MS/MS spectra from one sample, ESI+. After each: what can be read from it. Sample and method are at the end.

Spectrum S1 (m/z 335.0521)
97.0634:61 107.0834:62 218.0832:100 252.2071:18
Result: Ion formula probably C17H12NaO6+. Observed at 7.9 min.

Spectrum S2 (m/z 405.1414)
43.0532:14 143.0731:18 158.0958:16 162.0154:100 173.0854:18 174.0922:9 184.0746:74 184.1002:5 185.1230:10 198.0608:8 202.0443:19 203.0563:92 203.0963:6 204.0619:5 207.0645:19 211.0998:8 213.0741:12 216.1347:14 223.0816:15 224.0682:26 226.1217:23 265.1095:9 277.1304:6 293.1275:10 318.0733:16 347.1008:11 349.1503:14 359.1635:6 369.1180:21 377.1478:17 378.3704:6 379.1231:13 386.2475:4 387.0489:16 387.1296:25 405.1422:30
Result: Mass differences fit H2O to 387.1296, CO to 377.1478. Ranked ion formulas (unconfirmed): C21H22N2NaO5+ 0.67. Top candidate: [M+Na]+ of C21H22N2O5. Assuming C21H22N2NaO5+: main product ions: 387.1296 C21H20N2NaO4+, 379.1231 C19H20N2NaO5+, 377.1478 C20H22N2NaO4+, 349.1503 C19H22N2NaO3+, 293.1275 C18H17N2O2+, 277.1304 C16H18N2NaO+, 226.1217 C15H16NO+, 224.0682 C12H11NNaO2+, 207.0645 C11H11O4+, 203.0563 C12H8N2Na+, 184.0746 C12H10NO+, 162.0154 C6H5NNaO3+, 158.0958 C11H12N+, 43.0532 C3H7+. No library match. Observed at 7.9 min.

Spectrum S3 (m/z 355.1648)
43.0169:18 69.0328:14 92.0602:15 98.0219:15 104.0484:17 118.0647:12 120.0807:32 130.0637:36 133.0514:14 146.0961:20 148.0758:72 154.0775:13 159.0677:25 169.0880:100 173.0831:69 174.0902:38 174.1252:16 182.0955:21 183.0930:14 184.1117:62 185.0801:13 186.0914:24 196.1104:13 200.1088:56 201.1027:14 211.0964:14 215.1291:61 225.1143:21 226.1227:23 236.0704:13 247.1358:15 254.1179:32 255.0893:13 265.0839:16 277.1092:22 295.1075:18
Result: Ion formula probably C20H23N2O4+. Confidence 0.58. Observed at 7.9 min.
Peak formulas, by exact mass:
43.0169: C2H3O+
69.0328: C4H5O+
104.0484: C7H6N+
118.0647: C8H8N+
120.0807: C8H10N+
130.0637: C9H8N+
133.0514: C8H7NO+•
146.0961: C10H12N+
148.0758: C9H10NO+
154.0775: C12H10+•
159.0677: C10H9NO+•
169.0880: C12H11N+•
173.0831: C11H11NO+•
174.0902: C11H12NO+
182.0955: C13H12N+
184.1117: C13H14N+
185.0801: C9H13O4+
186.0914: C12H12NO+
196.1104: C14H14N+
201.1027: C12H13N2O+
211.0964: C11H15O4+
215.1291: C14H17NO+•
225.1143: C15H15NO+•
226.1227: C15H16NO+
236.0704: C15H10NO2+
247.1358: C18H17N+•
254.1179: C16H16NO2+
255.0893: C18H11N2+
265.0839: C17H13O3+
277.1092: C18H15NO2+•
295.1075: C17H15N2O3+

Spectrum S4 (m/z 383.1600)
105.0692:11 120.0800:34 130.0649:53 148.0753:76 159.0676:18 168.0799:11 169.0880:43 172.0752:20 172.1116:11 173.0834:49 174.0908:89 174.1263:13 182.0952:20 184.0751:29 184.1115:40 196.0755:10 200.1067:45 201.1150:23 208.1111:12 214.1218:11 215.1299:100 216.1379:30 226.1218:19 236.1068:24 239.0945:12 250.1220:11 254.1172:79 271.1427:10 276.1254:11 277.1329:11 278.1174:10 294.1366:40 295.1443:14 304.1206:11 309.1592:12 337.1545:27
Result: Probably not a sample metabolite as such: calcium adduct ion, CaC17H29NO6+. Confidence 0.69. Observed at 8.0 min.

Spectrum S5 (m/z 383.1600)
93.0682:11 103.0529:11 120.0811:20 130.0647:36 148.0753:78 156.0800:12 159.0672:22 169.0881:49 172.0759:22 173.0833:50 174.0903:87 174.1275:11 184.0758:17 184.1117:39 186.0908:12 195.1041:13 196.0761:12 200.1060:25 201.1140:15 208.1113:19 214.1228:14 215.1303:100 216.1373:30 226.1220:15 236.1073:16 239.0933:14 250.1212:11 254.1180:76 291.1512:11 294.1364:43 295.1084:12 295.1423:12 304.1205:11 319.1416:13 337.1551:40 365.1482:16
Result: Probably not a sample metabolite as such: calcium adduct ion, CaC17H29NO6+. Confidence 0.69. Observed at 8.0 min.

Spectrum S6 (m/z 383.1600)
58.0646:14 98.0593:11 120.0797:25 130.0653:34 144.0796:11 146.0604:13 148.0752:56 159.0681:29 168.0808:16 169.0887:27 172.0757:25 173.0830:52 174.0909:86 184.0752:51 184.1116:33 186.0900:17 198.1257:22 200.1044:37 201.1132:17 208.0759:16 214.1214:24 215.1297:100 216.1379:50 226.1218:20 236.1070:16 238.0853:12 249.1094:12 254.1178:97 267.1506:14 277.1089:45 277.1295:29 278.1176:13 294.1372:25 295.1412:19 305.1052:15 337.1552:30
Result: Probably not a sample metabolite as such: calcium adduct ion, CaC17H29NO6+. Confidence 0.69. Observed at 8.1 min.

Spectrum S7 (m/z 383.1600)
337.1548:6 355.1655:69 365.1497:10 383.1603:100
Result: Likely formula C21H22N2O5 ([M+H]+, ion C21H23N2O5+). This scan alone may not settle the call. Confidence 0.91. Observed at 8.1 min.
Peak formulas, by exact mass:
337.1548: C20H21N2O3+
355.1655: C20H23N2O4+
365.1497: C21H21N2O4+
383.1603: precursor
Structure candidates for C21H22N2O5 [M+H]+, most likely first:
3-hydroxysperadine A, CC(O)=C1C(=O)C2C3C(Cc4cccc5c4C3(O)C(=O)N5C)C(C)(C)N2C1=O, p=0.29
something else, p=0.71

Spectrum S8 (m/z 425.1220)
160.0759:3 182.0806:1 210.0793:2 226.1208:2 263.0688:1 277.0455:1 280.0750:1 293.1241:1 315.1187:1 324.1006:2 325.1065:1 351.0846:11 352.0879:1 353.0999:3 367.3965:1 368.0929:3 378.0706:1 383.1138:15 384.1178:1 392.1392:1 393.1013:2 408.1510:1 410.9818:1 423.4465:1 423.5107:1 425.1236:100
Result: Likely formula C23H20O8 ([M+H]+, ion C23H21O8+). Confidence 0.84. Observed at 8.1 min.
Peak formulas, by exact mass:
263.0688: C17H11O3+
324.1006: C19H16O5+•
351.0846: C20H15O6+
353.0999: C20H17O6+
383.1138: C21H19O7+
425.1236: precursor
Structure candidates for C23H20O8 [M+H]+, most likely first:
Isokotanin B, COc1cc2oc(=O)cc(OC)c2c(C)c1-c1c(O)cc2oc(=O)cc(OC)c2c1C, p=0.08
COc1cc(C)c2c(O)cc(=O)oc2c1-c1c(OC)cc(C)c2c(OC)cc(=O)oc12 (in silico), p=0.04
something else, p=0.88

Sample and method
Sample origin: Aspergillus section Flavi
MS platform: Agilent Quadrupole Time-of-Flight LC/MS
Material: agar culture plugs
Time: 7 days
Medium: Czapek yeast agar (CYA)
Extract: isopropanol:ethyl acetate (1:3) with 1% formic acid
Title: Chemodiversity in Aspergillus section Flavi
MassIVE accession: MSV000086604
